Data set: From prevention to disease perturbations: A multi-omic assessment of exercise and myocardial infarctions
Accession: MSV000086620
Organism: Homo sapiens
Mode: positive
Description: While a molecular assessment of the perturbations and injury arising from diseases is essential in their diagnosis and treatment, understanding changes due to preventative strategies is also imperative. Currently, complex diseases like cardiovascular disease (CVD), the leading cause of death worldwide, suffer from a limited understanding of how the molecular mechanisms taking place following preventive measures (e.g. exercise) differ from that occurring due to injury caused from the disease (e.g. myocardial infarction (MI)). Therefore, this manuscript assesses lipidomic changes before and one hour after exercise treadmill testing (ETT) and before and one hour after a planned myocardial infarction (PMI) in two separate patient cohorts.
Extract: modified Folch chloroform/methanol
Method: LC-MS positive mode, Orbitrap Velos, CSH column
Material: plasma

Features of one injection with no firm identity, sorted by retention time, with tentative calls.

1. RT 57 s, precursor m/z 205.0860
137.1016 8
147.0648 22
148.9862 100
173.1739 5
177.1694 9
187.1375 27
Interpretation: Best ion formula, uncertain: C12H13O3+. This scan alone may not settle the call. Much of the strong signal is not assigned to this ion.

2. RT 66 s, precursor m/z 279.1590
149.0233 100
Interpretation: Ion C16H23O4+, likely [M+H]+ of C16H22O4; structure open. (p = 0.92).
Candidates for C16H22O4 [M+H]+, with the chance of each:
- Dibutyl phthalate, CCCCOC(=O)c1ccccc1C(=O)OCCCC 30%
- Diisobutyl phthalate, CC(C)COC(=O)c1ccccc1C(=O)OCC(C)C 8%
- MEHP, CCCCC(CC)COC(=O)c1ccccc1C(=O)O 5%
- Octyl hydrogen phthalate, CCCCCCCCOC(=O)c1ccccc1C(=O)O 5%
- other 52%
Annotated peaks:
- 149.0233 = C8H5O3+

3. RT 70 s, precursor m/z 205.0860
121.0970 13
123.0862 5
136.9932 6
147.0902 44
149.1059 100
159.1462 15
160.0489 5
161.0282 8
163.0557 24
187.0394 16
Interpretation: Best ion formula, uncertain: C12H13O3+. This scan alone may not settle the call. Much of the strong signal is not assigned to this ion.

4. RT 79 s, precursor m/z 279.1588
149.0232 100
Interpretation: Ion C16H23O4+, likely [M+H]+ of C16H22O4; structure open. Class: Benzene and substituted derivatives. (p = 0.91).
Candidates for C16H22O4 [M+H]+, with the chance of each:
- Dibutyl phthalate, CCCCOC(=O)c1ccccc1C(=O)OCCCC 30%
- Diisobutyl phthalate, CC(C)COC(=O)c1ccccc1C(=O)OCC(C)C 8%
- MEHP, CCCCC(CC)COC(=O)c1ccccc1C(=O)O 5%
- Octyl hydrogen phthalate, CCCCCCCCOC(=O)c1ccccc1C(=O)O 5%
- other 52%
Annotated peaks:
- 149.0232 = C8H5O3+

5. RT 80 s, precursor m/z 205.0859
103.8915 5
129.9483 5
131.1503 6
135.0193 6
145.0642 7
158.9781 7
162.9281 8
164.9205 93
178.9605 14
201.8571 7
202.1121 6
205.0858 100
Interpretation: Best ion formula, uncertain: C12H13O3+. This scan alone may not settle the call.

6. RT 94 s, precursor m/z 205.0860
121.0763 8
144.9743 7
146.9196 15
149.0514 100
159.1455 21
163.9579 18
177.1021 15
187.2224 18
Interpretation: Best ion formula, uncertain: C12H13O3+. This scan alone may not settle the call. Much of the strong signal is not assigned to this ion.

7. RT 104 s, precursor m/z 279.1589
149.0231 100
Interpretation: Ion C16H23O4+, likely [M+H]+ of C16H22O4; structure open. (p = 0.92).
Candidates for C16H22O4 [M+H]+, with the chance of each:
- Dibutyl phthalate, CCCCOC(=O)c1ccccc1C(=O)OCCCC 30%
- Diisobutyl phthalate, CC(C)COC(=O)c1ccccc1C(=O)OCC(C)C 8%
- MEHP, CCCCC(CC)COC(=O)c1ccccc1C(=O)O 5%
- Octyl hydrogen phthalate, CCCCCCCCOC(=O)c1ccccc1C(=O)O 5%
- other 52%
Annotated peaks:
- 149.0231 = C8H5O3+

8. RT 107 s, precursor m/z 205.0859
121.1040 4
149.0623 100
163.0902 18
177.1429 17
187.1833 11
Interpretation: Best ion formula, uncertain: C12H13O3+. This scan alone may not settle the call. Much of the strong signal is not assigned to this ion.

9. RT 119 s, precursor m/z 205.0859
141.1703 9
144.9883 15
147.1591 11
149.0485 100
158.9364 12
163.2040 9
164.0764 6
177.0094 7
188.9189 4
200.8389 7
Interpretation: Best ion formula, uncertain: C12H13O3+. This scan alone may not settle the call. Much of the strong signal is not assigned to this ion.

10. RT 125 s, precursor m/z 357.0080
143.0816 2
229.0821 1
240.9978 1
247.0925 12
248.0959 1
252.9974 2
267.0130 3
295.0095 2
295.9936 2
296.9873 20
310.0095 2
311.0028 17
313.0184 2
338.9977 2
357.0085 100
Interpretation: Precursor loses CH2O2 to 311.0028, C2H4O2 to 296.9873. Low-mass fragments fit 143.0816 C6H11N2O2+. No formula scored well. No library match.

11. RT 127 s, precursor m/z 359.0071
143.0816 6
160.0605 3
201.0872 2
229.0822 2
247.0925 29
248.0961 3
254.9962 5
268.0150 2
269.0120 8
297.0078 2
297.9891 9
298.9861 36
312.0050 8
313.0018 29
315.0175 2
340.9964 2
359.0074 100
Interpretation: Precursor loses CH2O2 to 313.0018, C2H4O2 to 298.9861. Low-mass fragments fit 143.0816 C6H11N2O2+. No formula scored well. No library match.

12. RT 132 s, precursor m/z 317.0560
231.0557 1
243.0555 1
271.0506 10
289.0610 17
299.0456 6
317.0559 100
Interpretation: Precursor loses H2O to 299.0456, CO to 289.0610, CH2O2 to 271.0506. Ranked ion formulas (unconfirmed): C13H14N2NaO4S+ (score 0.28, explains 100%); C15H10FN2O5+ (score 0.09, explains 100%). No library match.

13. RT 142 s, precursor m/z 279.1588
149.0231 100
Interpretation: Ion C16H23O4+, likely [M+H]+ of C16H22O4; structure open. (p = 0.77).
Candidates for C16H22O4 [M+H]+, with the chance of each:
- Dibutyl phthalate, CCCCOC(=O)c1ccccc1C(=O)OCCCC 27%
- Diisobutyl phthalate, CC(C)COC(=O)c1ccccc1C(=O)OCC(C)C 5%
- Octyl hydrogen phthalate, CCCCCCCCOC(=O)c1ccccc1C(=O)O 5%
- other 63%
Annotated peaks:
- 149.0231 = C8H5O3+

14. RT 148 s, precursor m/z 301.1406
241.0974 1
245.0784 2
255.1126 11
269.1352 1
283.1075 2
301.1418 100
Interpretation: The ion is C16H22NaO4+. This ion alone may not settle the call.

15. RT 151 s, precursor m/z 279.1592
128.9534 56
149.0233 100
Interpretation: Ion C16H23O4+, likely [M+H]+ of C16H22O4; structure open. This scan alone may not settle the call. (p = 0.71).
Candidates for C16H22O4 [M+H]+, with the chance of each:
- Dibutyl phthalate, CCCCOC(=O)c1ccccc1C(=O)OCCCC 22%
- Diisobutyl phthalate, CC(C)COC(=O)c1ccccc1C(=O)OCC(C)C 4%
- Octyl hydrogen phthalate, CCCCCCCCOC(=O)c1ccccc1C(=O)O 4%
- other 70%
Annotated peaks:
- 149.0233 = C8H5O3+

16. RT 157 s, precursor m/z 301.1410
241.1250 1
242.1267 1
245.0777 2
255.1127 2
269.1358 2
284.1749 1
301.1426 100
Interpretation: Best ion formula, uncertain: C16H22NaO4+. This ion alone may not settle the call.

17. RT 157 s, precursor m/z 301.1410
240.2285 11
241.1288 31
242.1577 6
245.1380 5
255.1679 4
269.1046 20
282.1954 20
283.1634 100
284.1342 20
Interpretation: Best ion formula, uncertain: C16H22NaO4+. This ion alone may not settle the call. Much of the strong signal is not assigned to this ion.

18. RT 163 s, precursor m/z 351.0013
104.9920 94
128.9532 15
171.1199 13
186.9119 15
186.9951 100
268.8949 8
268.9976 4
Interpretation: Reads as salt cluster ion (C8H12O8Na5+). (p = 0.97)

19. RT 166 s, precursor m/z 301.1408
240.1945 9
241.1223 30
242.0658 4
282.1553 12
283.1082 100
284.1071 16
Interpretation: Best ion formula, uncertain: C16H22NaO4+. This ion alone may not settle the call. Much of the strong signal is not assigned to this ion.
